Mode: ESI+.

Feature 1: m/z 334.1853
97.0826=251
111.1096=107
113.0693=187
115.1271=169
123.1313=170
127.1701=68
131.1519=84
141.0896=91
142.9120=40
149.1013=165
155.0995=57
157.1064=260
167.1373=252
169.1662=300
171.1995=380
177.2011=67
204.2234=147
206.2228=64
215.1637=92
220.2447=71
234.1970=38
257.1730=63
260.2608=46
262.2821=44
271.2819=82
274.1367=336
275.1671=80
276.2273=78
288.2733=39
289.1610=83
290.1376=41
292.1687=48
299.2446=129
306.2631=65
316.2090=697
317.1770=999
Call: Best ion formula, uncertain: C15H28NO7+. This scan alone may not settle the call. Elutes at 13.0 min.

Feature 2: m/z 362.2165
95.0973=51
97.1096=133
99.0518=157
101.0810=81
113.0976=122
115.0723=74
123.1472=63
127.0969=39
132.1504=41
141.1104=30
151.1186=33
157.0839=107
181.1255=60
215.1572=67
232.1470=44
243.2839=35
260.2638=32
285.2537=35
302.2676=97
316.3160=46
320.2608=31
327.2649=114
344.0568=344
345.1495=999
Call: Best ion formula, uncertain: C17H32NO7+. This scan alone may not settle the call. Elutes at 12.8 min.

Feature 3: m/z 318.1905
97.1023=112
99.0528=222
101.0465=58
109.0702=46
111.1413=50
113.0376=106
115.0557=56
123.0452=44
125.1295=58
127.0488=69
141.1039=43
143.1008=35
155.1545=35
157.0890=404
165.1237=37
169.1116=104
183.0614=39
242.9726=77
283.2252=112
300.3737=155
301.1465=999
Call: The ion is C15H28NO6+. This scan alone may not settle the call. Much of the strong signal is not assigned to this ion. Elutes at 13.0 min.

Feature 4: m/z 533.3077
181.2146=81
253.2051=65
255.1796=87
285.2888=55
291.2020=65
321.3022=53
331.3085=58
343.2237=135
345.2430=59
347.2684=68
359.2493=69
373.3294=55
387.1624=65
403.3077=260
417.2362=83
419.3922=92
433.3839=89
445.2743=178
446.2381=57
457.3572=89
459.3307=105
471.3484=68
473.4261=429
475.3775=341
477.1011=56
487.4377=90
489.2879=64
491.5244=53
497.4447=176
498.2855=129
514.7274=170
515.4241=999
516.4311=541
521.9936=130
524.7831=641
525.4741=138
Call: Best ion formula, uncertain: C30H45O8+. This scan alone may not settle the call. Elutes at 12.7 min.

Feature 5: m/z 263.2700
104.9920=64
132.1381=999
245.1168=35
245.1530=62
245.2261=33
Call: Best ion formula, uncertain: C14H35N2O2+. Elutes at 12.8 min.
Assigned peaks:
  132.1381 C7H18NO+

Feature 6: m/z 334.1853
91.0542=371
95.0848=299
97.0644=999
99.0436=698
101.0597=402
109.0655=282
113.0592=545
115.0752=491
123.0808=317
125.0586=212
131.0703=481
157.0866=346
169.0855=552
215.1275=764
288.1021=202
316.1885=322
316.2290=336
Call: Best ion formula, uncertain: C15H28NO7+. This scan alone may not settle the call. Elutes at 13.0 min.
Assigned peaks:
  215.1275 C11H19O4+
  169.0855 C9H13O3+
  157.0866 C8H13O3+
  131.0703 C6H11O3+
  125.0586 C7H9O2+
  123.0808 C8H11O+
  115.0752 C6H11O2+
  113.0592 C6H9O2+
  109.0655 C7H9O+
  101.0597 C5H9O2+
  99.0436 C5H7O2+
  97.0644 C6H9O+
  95.0848 C7H11+
  91.0542 C7H7+

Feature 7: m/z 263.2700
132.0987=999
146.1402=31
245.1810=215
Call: Best ion formula, uncertain: C14H35N2O2+. This scan alone may not settle the call. Much of the strong signal is not assigned to this ion. Elutes at 13.0 min.

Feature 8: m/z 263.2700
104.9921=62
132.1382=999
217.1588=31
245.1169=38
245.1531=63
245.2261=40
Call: Best ion formula, uncertain: C14H35N2O2+. Elutes at 12.7 min.
Assigned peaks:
  132.1382 C7H18NO+

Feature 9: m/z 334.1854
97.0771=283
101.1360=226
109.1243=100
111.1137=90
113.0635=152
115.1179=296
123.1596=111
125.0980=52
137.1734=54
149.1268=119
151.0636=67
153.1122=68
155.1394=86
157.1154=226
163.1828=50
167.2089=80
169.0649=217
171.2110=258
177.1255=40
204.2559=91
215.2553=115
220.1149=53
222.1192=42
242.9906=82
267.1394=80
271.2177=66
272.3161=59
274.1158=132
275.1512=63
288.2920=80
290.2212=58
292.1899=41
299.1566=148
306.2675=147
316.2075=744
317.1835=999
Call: Low-mass fragments fit 97.0771 C5H9N2+. Elutes at 12.8 min.

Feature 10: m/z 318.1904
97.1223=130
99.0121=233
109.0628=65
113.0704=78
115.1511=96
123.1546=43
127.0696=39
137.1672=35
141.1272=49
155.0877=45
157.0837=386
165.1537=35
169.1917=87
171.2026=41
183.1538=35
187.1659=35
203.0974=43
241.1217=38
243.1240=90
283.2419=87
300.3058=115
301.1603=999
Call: The ion is C15H28NO6+. This scan alone may not settle the call. Elutes at 12.8 min.

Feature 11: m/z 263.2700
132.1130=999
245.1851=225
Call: Best ion formula, uncertain: C14H35N2O2+. This scan alone may not settle the call. Much of the strong signal is not assigned to this ion. Elutes at 12.7 min.

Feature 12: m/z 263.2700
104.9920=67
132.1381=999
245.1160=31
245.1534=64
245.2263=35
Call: Best ion formula, uncertain: C14H35N2O2+. Elutes at 13.0 min.
Assigned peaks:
  132.1381 C7H18NO+

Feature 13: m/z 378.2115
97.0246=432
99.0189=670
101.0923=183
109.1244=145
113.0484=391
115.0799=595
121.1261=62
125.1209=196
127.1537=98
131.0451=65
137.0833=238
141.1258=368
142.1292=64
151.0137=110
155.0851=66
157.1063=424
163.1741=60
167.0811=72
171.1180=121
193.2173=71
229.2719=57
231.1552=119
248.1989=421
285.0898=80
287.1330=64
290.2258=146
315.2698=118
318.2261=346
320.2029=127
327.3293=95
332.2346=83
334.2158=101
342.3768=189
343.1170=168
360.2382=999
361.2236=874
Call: Best ion formula, uncertain: C17H32NO8+. This scan alone may not settle the call. Elutes at 12.8 min.

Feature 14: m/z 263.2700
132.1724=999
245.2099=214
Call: Best ion formula, uncertain: C14H35N2O2+. This scan alone may not settle the call. Much of the strong signal is not assigned to this ion. Elutes at 12.9 min.

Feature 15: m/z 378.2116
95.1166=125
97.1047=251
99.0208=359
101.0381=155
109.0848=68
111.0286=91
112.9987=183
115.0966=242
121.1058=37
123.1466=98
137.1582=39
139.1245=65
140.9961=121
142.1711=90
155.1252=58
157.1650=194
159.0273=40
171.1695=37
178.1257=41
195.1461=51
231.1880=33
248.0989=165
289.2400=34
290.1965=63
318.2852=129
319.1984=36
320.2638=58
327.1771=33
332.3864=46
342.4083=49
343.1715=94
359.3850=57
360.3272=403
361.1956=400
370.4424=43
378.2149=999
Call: The ion is C17H32NO8+. This scan alone may not settle the call. Elutes at 12.9 min.

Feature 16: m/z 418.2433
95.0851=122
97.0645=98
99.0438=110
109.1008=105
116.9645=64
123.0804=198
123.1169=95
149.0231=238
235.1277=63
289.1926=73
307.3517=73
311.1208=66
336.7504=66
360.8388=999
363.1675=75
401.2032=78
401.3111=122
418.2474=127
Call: Low-mass fragments fit 123.1169 C9H15+, 109.1008 C8H13+, 95.0851 C7H11+. Elutes at 12.7 min.

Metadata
Instrument: LTQ Velos ETD
Run type: blank
Method: LC-MS/MS lipidomics, positive mode
Study: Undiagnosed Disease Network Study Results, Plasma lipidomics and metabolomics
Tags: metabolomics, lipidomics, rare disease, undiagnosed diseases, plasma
